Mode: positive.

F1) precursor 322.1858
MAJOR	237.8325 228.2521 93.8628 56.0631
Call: Tentative composition C14H28NO7+. Another ion of the same compound would help confirm this. Some main peaks are unassigned, so the spectrum may be mixed. Retention time: 1.6 min. Collision energy 30.

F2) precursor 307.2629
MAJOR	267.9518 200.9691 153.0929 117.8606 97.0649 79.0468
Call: The ion is C20H35O2+. A better scan would help confirm this. Some main peaks are unassigned, so the spectrum may be mixed. The spectrum may be mixed. Retention time: 1.6 min. Collision energy 30.

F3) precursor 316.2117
MAJOR	316.2113 [C16H30NO5+ precursor] 216.1230 [C10H18NO4+ loss of C6H12O] 176.0908 [C7H14NO4+ loss of C9H16O] 123.1168 [C9H15+ loss of C7H15NO5] 102.0914 [C5H12NO+]
MINOR	266.1600 97.0652 [C6H9O+] 87.1121 83.0851 [C6H11+]
Call: [M+H]+ of C16H29NO5; best candidate, uncertain: COC(=O)CCC(=O)OCCN1C(C)(C)CC(O)CC1(C)C. (p = 0.57). Retention time: 1.6 min. Collision energy 30.
Ranked candidates for C16H29NO5 [M+H]+: COC(=O)CCC(=O)OCCN1C(C)(C)CC(O)CC1(C)C (0.57) | C=C(CC(=O)OC)OOCCN1C(C)(C)CC(O)CC1(C)C (0.07) | COC(=O)CCC(=O)OCCN1C(C)(C)CCC(O)C1(C)C (0.05) | not listed (0.31)

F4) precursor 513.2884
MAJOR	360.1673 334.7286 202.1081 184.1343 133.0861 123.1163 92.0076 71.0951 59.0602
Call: Tentative composition C26H42NO9+. What was isolated is the M+1 isotope of that ion. Retention time: 1.6 min. Collision energy 30.

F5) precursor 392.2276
MAJOR	149.0231 [C8H5O3+] 114.0410 113.0591 [C6H9O2+] 101.0596 [C5H9O2+] 99.0440 [C5H7O2+] 97.0648 [C6H9O+] 88.1120 [C5H14N+]
Call: Tentative composition C18H34NO8+. A better scan would help confirm this. (p = 0.73) The spectrum may be mixed. Retention time: 1.6 min. Collision energy 30.

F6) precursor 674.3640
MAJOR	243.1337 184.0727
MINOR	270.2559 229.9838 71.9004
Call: Tentative formulas, best first: C35H52N3O10+ (79% of fragment height). Retention time: 1.6 min. Collision energy 30.

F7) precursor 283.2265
MAJOR	262.0843 123.0808 [C8H11O+ loss of C9H20O2] 111.0434 [C6H7O2+ loss of C11H24O] 109.1009 [C8H13+ loss of C9H18O3] 104.9921
Call: Tentative composition C17H31O3+. (p = 0.86) The spectrum may be mixed. Retention time: 1.6 min. Collision energy 30.

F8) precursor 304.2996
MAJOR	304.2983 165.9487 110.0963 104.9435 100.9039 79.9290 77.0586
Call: Tentative composition C21H38N+. A better scan would help confirm this. Some main peaks are unassigned, so the spectrum may be mixed. The spectrum may be mixed. Retention time: 1.6 min. Collision energy 30.

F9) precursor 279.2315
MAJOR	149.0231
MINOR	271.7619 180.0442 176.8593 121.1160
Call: Tentative composition C18H31O2+. Some main peaks are unassigned, so the spectrum may be mixed. The spectrum may be mixed. Retention time: 1.6 min. Collision energy 30.

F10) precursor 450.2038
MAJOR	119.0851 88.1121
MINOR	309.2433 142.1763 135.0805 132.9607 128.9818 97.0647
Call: Low-mass fragments fit 135.0805 C9H11O+, 119.0851 C9H11+, 97.0647 C6H9O+, 88.1121 C5H14N+. Tentative formulas, best first: C24H33ClNO5+ (73% of fragment height). The spectrum may be mixed. Retention time: 1.6 min. Collision energy 30.

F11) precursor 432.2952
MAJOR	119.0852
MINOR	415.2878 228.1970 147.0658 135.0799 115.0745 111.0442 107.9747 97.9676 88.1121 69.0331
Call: Tentative formulas, best first: C22H42NO7+ (69% of fragment height). Under C22H42NO7+: peaks explained: 135.0799 C9H11O+, 119.0852 C9H11+, 88.1121 C5H14N+. The spectrum may be mixed. Retention time: 1.6 min. Collision energy 30.

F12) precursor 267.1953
MAJOR	211.0893 195.1735 [C13H23O+ loss of C3H4O2] 137.1323 [C10H17+ loss of C6H10O3] 135.1160 [C10H15+ loss of C6H12O3] 121.1005 [C9H13+ loss of C7H14O3] 109.1009 [C8H13+ loss of C8H14O3] 105.8997 84.0442 83.0850 [C6H11+ loss of C10H16O3] 68.0235 54.9385
Call: Tentative composition C16H27O3+. (p = 0.75) The spectrum may be mixed. Retention time: 1.6 min. Collision energy 30.
Ranked candidates for C16H26O3 [M+H]+: C=C(C)C(O)CCC(C)=CCCC(C)=CC(=O)OC (0.14) | ethyl (4E)-2-acetyl-5,9-dimethyldeca-4,8-dienoate, CCOC(=O)C(CC=C(C)CCC=C(C)C)C(C)=O (0.07) | 3-[(E)-dodec-1-enyl]oxolane-2,5-dione, CCCCCCCCCCC=CC1CC(=O)OC1=O (0.07) | 3-[(E)-dodec-9-enyl]oxolane-2,5-dione, CCC=CCCCCCCCCC1CC(=O)OC1=O (0.03) | not listed (0.69)

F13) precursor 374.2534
MAJOR	240.9525 225.9916 169.0853 [C9H13O3+] 123.0805 [C8H11O+] 115.0745 [C6H11O2+] 109.0644 [C7H9O+] 60.0806 [C3H10N+]
Call: Tentative composition C19H36NO6+. A better scan would help confirm this. (p = 0.88) The spectrum may be mixed. Retention time: 1.6 min. Collision energy 30.

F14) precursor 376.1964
MAJOR	245.1133 193.9924 [C4H4NO8+ loss of C13H26] 99.0435 [C5H7O2+] 97.0645 [C6H9O+] 95.0848 [C7H11+] 88.1117 67.0212
Call: Tentative composition C17H30NO8+. A better scan would help confirm this. (p = 0.84) The spectrum may be mixed. Retention time: 1.6 min. Collision energy 30.

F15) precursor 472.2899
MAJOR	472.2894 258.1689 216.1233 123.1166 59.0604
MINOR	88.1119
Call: Low-mass fragments fit 123.1166 C9H15+, 88.1119 C5H14N+, 59.0604 C2H7N2+. Retention time: 1.6 min. Collision energy 30.

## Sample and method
Organism: Caenorhabditis elegans
Acquired on: Thermo Orbitrap ID-X Tribrid
Sample: time: day 1 adult; method: positive mode lipidomics, C18; material: whole worms (day 1 adults); medium: NGM plates with OP50, 51 mM NaCl; genotype: osm-8(dr170) ptr-23(dr180) double mutant; sample source: C.Elegans tissue
Data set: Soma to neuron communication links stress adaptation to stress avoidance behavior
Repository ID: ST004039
